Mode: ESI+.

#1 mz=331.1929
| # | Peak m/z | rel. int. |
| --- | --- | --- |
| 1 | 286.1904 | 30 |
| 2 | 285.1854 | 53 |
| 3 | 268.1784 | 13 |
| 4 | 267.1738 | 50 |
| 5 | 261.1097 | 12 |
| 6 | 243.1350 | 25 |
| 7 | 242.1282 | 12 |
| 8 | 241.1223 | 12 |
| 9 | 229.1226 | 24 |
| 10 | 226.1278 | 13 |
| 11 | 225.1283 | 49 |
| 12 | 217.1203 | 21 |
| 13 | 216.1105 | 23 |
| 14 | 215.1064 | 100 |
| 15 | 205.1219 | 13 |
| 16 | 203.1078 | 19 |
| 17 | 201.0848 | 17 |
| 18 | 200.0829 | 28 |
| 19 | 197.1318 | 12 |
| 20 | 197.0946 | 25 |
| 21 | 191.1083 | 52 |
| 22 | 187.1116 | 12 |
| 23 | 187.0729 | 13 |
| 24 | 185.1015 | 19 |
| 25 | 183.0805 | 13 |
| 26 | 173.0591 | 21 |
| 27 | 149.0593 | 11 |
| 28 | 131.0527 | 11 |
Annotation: Tentatively Carnosol, CC(C)c1cc2c(c(O)c1O)C13CCCC(C)(C)C1CC2OC3=O (C20H26O4, [M+H]+). Likely class: Prenol lipids. Confidence 0.61. tR 6.3 min.
Peaks: 285.1854 C19H25O2+; 267.1738 C19H23O+; 241.1223 C16H17O2+; 229.1226 C15H17O2+; 225.1283 C16H17O+; 215.1064 C14H15O2+; 205.1219 C13H17O2+; 203.1078 C13H15O2+; 200.0829 C13H12O2+•; 197.1318 C15H17+; 187.1116 C13H15O+; 183.0805 C13H11O+; 173.0591 C11H9O2+; 149.0593 C9H9O2+
Ranked candidates for C20H26O4 [M+H]+: Carnosol, CC(C)c1cc2c(c(O)c1O)C13CCCC(C)(C)C1CC2OC3=O: 61%; CC(C)c1cc2c(c(O)c1O)C1C3CCC(C)(C)C1CC2OC3=O: 5%; CC(C)c1cc(O)c2c(c1O)C1CC3C(C)(C)CCCC23C(=O)O1: 4%; CC(C)C1=CC(=O)C2=C(CCC3C(C)(C)CCCC23C(=O)O)C1=O: 3%; none of these: 27%

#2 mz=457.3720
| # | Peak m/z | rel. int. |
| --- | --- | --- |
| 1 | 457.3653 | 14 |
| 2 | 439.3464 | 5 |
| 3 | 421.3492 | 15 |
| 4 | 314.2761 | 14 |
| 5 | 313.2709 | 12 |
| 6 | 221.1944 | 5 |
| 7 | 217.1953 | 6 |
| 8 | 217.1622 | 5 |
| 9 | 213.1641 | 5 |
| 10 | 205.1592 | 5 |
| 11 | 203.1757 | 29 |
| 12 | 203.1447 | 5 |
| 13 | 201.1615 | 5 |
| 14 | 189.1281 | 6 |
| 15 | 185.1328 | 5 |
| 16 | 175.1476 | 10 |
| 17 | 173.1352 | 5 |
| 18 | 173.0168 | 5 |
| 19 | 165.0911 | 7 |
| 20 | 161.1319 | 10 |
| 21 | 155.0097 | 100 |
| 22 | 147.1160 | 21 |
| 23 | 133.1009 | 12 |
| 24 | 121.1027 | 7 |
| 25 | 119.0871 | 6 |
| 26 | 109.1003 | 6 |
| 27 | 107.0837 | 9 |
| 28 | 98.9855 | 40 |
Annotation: Ion formula C30H49O3+; adduct and structure open. A better scan would help confirm this. Much of the strong signal is not assigned to this ion. tR 6.7 min.

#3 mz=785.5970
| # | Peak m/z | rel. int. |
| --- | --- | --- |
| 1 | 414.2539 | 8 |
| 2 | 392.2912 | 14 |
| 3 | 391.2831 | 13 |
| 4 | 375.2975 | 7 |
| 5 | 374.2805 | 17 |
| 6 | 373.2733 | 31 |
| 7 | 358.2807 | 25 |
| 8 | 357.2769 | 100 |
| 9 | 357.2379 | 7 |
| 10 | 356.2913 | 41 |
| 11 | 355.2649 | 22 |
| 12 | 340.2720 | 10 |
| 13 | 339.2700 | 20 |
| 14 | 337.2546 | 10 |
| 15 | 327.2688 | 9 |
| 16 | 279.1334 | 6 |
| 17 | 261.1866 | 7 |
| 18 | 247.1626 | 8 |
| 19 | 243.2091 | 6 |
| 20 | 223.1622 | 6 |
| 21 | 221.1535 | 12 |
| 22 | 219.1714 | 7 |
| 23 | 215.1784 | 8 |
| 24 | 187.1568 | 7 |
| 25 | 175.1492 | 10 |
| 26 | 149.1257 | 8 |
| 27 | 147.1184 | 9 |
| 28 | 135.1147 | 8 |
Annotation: Ion formula C48H81O8+; adduct and structure open. A better scan would help confirm this. Confidence 0.97. tR 5.1 min.
Peaks: 392.2912 C24H40O4+•; 391.2831 C24H39O4+; 374.2805 C24H38O3+•; 373.2733 C24H37O3+; 355.2649 C24H35O2+; 339.2700 C24H35O+; 327.2688 C23H35O+; 221.1535 C14H21O2+; 175.1492 C13H19+

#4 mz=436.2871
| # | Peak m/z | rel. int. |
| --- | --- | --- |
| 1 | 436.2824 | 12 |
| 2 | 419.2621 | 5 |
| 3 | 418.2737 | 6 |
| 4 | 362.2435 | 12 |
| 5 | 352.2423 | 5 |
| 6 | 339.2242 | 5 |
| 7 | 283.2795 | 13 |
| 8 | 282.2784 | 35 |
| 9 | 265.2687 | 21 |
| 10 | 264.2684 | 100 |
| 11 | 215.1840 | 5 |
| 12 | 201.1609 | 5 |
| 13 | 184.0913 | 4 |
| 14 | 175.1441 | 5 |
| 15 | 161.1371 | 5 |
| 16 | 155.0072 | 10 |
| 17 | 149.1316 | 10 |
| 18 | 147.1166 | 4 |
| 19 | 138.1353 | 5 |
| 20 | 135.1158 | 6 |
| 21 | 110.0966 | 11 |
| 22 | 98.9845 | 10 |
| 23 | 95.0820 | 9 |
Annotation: Ion formula C21H43NO6P+; adduct and structure open. A better scan would help confirm this. Confidence 0.94. tR 6.5 min.
Peaks: 436.2824 precursor; 418.2737 C21H41NO5P+; 282.2784 C18H36NO+; 264.2684 C18H34N+; 147.1166 C11H15+; 110.0966 C7H12N+; 98.9845 H4O4P+

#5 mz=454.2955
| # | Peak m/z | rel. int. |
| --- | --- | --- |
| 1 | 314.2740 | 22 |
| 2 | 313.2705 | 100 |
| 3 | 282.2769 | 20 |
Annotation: Ion formula C21H45NO7P+; adduct and structure open. A better scan would help confirm this. tR 7.0 min.

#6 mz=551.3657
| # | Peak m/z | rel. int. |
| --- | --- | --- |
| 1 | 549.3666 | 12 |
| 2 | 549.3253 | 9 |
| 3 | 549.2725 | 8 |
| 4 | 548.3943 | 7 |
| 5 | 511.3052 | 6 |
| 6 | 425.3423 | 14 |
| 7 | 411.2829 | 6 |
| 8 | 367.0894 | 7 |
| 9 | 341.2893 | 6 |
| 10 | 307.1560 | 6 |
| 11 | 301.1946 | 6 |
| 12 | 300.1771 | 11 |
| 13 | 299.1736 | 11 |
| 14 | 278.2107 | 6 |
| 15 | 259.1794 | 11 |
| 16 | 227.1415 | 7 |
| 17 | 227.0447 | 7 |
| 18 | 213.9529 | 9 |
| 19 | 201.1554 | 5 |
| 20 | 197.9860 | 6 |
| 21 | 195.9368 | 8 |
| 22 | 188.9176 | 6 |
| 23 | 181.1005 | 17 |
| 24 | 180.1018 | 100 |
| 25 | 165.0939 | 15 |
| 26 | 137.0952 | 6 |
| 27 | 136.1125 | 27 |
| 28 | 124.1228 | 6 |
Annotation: Fragments with one fitting formula: 136.1125 C9H14N+. Formula: undetermined. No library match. tR 5.7 min.

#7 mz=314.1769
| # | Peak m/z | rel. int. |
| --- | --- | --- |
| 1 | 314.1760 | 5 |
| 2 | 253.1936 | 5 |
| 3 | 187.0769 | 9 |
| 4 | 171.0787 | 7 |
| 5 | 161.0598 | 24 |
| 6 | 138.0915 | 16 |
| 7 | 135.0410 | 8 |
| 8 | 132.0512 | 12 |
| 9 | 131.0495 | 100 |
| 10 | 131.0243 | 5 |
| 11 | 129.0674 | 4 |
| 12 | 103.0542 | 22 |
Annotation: Ion formula probably C19H24NO3+. A better scan would help confirm this. Confidence 0.71. tR 6.0 min.
Peaks: 314.1760 precursor; 161.0598 C10H9O2+; 138.0915 C8H12NO+; 131.0495 C9H7O+; 103.0542 C8H7+

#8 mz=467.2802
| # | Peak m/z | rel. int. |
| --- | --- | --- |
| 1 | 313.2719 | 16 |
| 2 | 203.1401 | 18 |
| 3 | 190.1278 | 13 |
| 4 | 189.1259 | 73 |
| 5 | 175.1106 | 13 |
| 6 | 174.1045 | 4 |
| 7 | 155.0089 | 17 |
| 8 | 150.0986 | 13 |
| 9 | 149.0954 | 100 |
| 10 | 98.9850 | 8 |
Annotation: Ion formula probably C22H44O8P+. This ion alone may not settle the call. tR 7.1 min.

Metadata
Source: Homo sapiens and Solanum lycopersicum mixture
Instrument: maXis
Preparation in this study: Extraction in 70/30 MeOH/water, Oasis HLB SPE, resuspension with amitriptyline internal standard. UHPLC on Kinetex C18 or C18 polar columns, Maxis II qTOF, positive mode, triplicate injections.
Run details: material: mixture of human serum (NIST SRM 1950), human fecal extracts and tomato seedling extract; extract: 70/30 methanol/water, SPE Oasis HLB; serum percent: 0
Dataset: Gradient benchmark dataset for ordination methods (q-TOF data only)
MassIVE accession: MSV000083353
